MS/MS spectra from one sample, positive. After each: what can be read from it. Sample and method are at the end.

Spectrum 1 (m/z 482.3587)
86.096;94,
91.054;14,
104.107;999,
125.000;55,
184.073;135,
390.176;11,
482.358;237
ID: Likely the lipid LPC O-16:0 (C24H52NO6P, [M+H]+). Estimated probability 0.84. RT = 310 s.
Assigned peaks: m/z 482.358 C24H53NO6P+ precursor; m/z 184.073 C5H15NO4P+; m/z 125.000 C2H6O4P+; m/z 104.107 C5H14NO+; m/z 86.096 C5H12N+

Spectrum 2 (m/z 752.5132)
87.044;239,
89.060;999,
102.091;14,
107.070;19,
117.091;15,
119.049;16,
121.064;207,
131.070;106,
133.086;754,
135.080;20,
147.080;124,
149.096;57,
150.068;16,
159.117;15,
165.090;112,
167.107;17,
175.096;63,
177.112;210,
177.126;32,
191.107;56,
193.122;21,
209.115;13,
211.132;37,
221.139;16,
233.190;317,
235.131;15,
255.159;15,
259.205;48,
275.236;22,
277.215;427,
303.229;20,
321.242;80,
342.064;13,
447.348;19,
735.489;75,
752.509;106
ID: [M+NH4]+ of C38H70O13; best candidate, uncertain: CC(C)(C)CC(C)(C)c1ccc(OCCOCCOCCOCCOCCOCCOCCOCCOCCOCCOCCOCCO)cc1. Estimated probability 0.59. RT = 312 s.
Assigned peaks: m/z 752.509 C38H74NO13+ precursor; m/z 735.489 C38H71O13+ (NH3 lost); m/z 321.242 C20H33O3+; m/z 277.215 C18H29O2+; m/z 259.205 C18H27O+; m/z 233.190 C16H25O+; m/z 191.107 C12H15O2+; m/z 177.112 C8H17O4+; m/z 175.096 C8H15O4+; m/z 165.090 C10H13O2+; m/z 149.096 C10H13O+; m/z 147.080 C10H11O+; m/z 133.086 C6H13O3+; m/z 131.070 C6H11O3+; m/z 121.064 C8H9O+; m/z 89.060 C4H9O2+; m/z 87.044 C4H7O2+
Ranked candidates for C38H70O13 [M+NH4]+: CC(C)(C)CC(C)(C)c1ccc(OCCOCCOCCOCCOCCOCCOCCOCCOCCOCCOCCOCCO)cc1: 0.59; CCCCCCCCc1ccc(OCCOCCOCCOCCOCCOCCOCCOCCOCCOCCOCCOCCO)cc1: 0.08; other: 0.33

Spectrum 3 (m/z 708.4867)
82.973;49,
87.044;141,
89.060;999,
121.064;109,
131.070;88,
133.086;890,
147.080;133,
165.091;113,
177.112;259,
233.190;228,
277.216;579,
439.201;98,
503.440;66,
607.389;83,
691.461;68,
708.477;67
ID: [M+NH4]+ of C36H66O12; best candidate, uncertain: Octoxynol-11, CC(C)(C)CC(C)(C)c1ccc(OCCOCCOCCOCCOCCOCCOCCOCCOCCOCCOCCO)cc1. Estimated probability 0.56. RT = 314 s.
Assigned peaks: m/z 691.461 C36H67O12+ (NH3 lost); m/z 277.216 C18H29O2+; m/z 233.190 C16H25O+; m/z 177.112 C8H17O4+; m/z 165.091 C10H13O2+; m/z 147.080 C10H11O+; m/z 133.086 C6H13O3+; m/z 131.070 C6H11O3+; m/z 121.064 C8H9O+; m/z 89.060 C4H9O2+; m/z 87.044 C4H7O2+
Ranked candidates for C36H66O12 [M+NH4]+: Octoxynol-11, CC(C)(C)CC(C)(C)c1ccc(OCCOCCOCCOCCOCCOCCOCCOCCOCCOCCOCCO)cc1: 0.56; CCCCCCCCc1ccc(OCCOCCOCCOCCOCCOCCOCCOCCOCCOCCOCCO)cc1: 0.08; other: 0.36

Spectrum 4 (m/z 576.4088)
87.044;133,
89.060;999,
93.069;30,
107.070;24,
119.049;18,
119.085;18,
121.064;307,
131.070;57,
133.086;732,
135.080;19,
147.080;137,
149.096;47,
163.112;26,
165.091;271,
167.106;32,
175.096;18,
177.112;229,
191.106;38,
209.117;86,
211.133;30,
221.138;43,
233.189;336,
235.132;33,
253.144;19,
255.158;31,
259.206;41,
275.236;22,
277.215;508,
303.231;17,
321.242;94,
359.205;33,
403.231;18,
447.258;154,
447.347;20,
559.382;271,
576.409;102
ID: [M+NH4]+ of C30H54O9; best candidate, uncertain: Anapoe-X-114, CC(C)(C)CC(C)(C)c1ccc(OCCOCCOCCOCCOCCOCCOCCOCCO)cc1. Estimated probability 0.53. RT = 315 s.
Assigned peaks: m/z 576.409 C30H58NO9+ precursor; m/z 559.382 C30H55O9+ (NH3 lost); m/z 447.258 C22H39O9+ (C8H19N lost); m/z 277.215 C18H29O2+; m/z 233.189 C16H25O+; m/z 221.138 C10H21O5+; m/z 209.117 C12H17O3+; m/z 177.112 C8H17O4+; m/z 165.091 C10H13O2+; m/z 149.096 C10H13O+; m/z 147.080 C10H11O+; m/z 133.086 C6H13O3+; m/z 131.070 C6H11O3+; m/z 121.064 C8H9O+; m/z 89.060 C4H9O2+; m/z 87.044 C4H7O2+
Ranked candidates for C30H54O9 [M+NH4]+: Anapoe-X-114, CC(C)(C)CC(C)(C)c1ccc(OCCOCCOCCOCCOCCOCCOCCOCCO)cc1: 0.53; CCCCCCCCc1ccc(OCCOCCOCCOCCOCCOCCOCCOCCO)cc1: 0.11; other: 0.36

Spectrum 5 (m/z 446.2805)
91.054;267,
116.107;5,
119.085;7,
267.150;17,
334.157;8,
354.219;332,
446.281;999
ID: [M]+ of C27H41ClNO2; best candidate, uncertain: Strepthonium A, CC(C)(C)CC(C)(C)c1ccc(OCCOCC[N+](C)(C)Cc2ccccc2)c(Cl)c1. Estimated probability 0.65. RT = 315 s.
Assigned peaks: m/z 446.281 C27H41ClNO2+ precursor; m/z 354.219 C20H33ClNO2+ (C7H8 lost); m/z 267.150 C16H24ClO+ (C11H17NO lost); m/z 91.054 C7H7+
Ranked candidates for C27H41ClNO2 [M]+: Strepthonium A, CC(C)(C)CC(C)(C)c1ccc(OCCOCC[N+](C)(C)Cc2ccccc2)c(Cl)c1: 0.65; other: 0.35

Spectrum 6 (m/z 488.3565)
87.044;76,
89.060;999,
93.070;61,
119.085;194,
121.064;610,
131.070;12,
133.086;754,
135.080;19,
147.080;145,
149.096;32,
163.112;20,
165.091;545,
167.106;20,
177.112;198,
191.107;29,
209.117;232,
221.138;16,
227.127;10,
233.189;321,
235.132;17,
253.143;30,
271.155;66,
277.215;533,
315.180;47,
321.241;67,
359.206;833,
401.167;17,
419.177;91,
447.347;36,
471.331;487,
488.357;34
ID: Likely CC(C)(C)CC(C)(C)c1ccc(OCCOCCOCCOCCOCCOCCO)cc1 (C26H46O7, [M+NH4]+). Estimated probability 0.78. RT = 316 s.
Assigned peaks: m/z 488.357 C26H50NO7+ precursor; m/z 471.331 C26H47O7+ (NH3 lost); m/z 359.206 C18H31O7+ (piece *c1ccc(OCCOCCOCCOCCOCCOCCO)cc1); m/z 315.180 C16H27O6+ (C10H23NO lost); m/z 233.189 C16H25O+ (piece *CCOc1ccc(C(C)(C)CC(C)(C)C)cc1); m/z 209.117 C12H17O3+; m/z 165.091 C10H13O2+; m/z 147.080 C10H11O+; m/z 121.064 C8H9O+; m/z 119.085 C9H11+; m/z 93.070 C7H9+; m/z 87.044 C4H7O2+
Ranked candidates for C26H46O7 [M+NH4]+: CC(C)(C)CC(C)(C)c1ccc(OCCOCCOCCOCCOCCOCCO)cc1: 0.78; other: 0.22

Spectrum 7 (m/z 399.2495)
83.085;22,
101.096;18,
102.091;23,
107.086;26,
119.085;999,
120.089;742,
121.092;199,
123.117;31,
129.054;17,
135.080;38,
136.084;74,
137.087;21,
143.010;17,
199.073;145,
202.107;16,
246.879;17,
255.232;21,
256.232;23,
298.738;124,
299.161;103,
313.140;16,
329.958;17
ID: Likely Tri(butoxyethyl)phosphate, CCCCOCCOP(=O)(OCCOCCCC)OCCOCCCC (C18H39O7P, [M+H]+). Estimated probability 0.90. RT = 322 s.
Assigned peaks: m/z 299.161 C12H28O6P+ (piece *OP(=O)(OCCOCCCC)OCCOCCCC); m/z 199.073 C6H16O5P+; m/z 119.085 C9H11+
Ranked candidates for C18H39O7P [M+H]+: Tri(butoxyethyl)phosphate, CCCCOCCOP(=O)(OCCOCCCC)OCCOCCCC: 0.90; other: 0.10

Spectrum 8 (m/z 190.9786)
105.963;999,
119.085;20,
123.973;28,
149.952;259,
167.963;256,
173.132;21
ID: Likely inorganic or metal-containing ion. Estimated probability 0.80. RT = 324 s

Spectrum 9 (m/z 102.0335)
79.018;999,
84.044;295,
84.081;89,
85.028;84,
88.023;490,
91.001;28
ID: No confident match or formula. RT = 325 s

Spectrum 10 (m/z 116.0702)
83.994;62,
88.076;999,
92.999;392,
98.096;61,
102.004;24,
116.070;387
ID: Ion C5H10NO2+, likely [M+H]+ of C5H9NO2; structure open. This scan alone may not settle the call. Estimated probability 0.83. RT = 327 s.
Assigned peaks: m/z 116.070 C5H10NO2+ precursor; m/z 88.076 C4H10NO+ (CO lost)
Ranked candidates for C5H9NO2 [M+H]+: N-Formylmorpholine, O=CN1CCOCC1: 0.07; N-[(Z)-1-methoxyprop-1-en-2-yl]formamide, COC=C(C)NC=O: 0.03; other: 0.90

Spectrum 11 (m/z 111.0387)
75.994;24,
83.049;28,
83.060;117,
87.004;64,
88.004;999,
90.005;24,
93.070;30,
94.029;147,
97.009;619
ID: No confident match or formula. RT = 328 s

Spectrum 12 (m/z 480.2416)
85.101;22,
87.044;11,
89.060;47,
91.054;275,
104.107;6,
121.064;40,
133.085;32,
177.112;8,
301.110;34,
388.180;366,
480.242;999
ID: Ranked ion formulas (unconfirmed): C21H38NO11+ 0.63. Assuming C21H38NO11+: main product ions: 388.180 C14H30NO11+, 133.085 C6H13O3+, 121.064 C8H9O+, 91.054 C7H7+, 89.060 C4H9O2+, 85.101 C6H13+. RT = 329 s

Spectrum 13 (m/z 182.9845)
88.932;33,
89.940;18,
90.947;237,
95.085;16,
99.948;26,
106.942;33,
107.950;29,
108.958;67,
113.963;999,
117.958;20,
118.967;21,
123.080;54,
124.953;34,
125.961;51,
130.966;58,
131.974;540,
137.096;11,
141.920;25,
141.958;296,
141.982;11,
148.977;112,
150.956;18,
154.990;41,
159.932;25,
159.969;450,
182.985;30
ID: Likely inorganic or metal-containing ion. Estimated probability 0.80. RT = 329 s

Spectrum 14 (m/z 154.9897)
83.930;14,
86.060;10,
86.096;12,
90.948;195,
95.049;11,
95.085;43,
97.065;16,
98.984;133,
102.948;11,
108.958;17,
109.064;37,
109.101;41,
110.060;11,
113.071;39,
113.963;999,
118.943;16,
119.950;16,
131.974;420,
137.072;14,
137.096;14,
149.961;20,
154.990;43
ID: Likely inorganic or metal-containing ion. Estimated probability 0.80. RT = 330 s

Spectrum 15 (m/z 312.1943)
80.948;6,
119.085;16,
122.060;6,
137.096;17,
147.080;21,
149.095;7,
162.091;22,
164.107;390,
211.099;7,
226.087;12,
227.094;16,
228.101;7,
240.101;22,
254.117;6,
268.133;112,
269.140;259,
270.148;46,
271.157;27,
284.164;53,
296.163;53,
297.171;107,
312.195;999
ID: [M+H]+ of C20H25NO2; a weak lead is CC1=CC(=O)C(C(C)C)=CC1=Nc1cc(C(C)C)c(O)cc1C or something close to it. Estimated probability 0.51. RT = 331 s.
Assigned peaks: m/z 312.195 C20H26NO2+ precursor; m/z 297.171 C19H23NO2+•; m/z 296.163 C19H22NO2+ (CH4 lost); m/z 284.164 C18H22NO2+ (C2H4 lost); m/z 270.148 C17H20NO2+ (C3H6 lost); m/z 269.140 C17H19NO2+•; m/z 268.133 C17H18NO2+ (C3H8 lost); m/z 240.101 C15H14NO2+ (C5H12 lost); m/z 164.107 C10H14NO+ (C10H12O lost); m/z 162.091 C10H12NO+ (C10H14O lost); m/z 147.080 C10H11O+ (C10H15NO lost); m/z 137.096 C9H13O+ (C11H13NO lost)
Ranked candidates for C20H25NO2 [M+H]+: CC1=CC(=O)C(C(C)C)=CC1=Nc1cc(C(C)C)c(O)cc1C: 0.41; other: 0.59

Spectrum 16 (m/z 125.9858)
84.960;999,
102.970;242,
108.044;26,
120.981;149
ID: Likely calcium adduct ion: CaC3H4NO2+. Estimated probability 0.65. RT = 332 s

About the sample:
Sample origin: Homo sapiens
Mass spectrometer: Q Exactive
Material: tooth powder
Extract: methanol-water (1:1)
Clinical group: no disease reported
Method: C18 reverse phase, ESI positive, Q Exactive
Project: phase2 1000 teeth
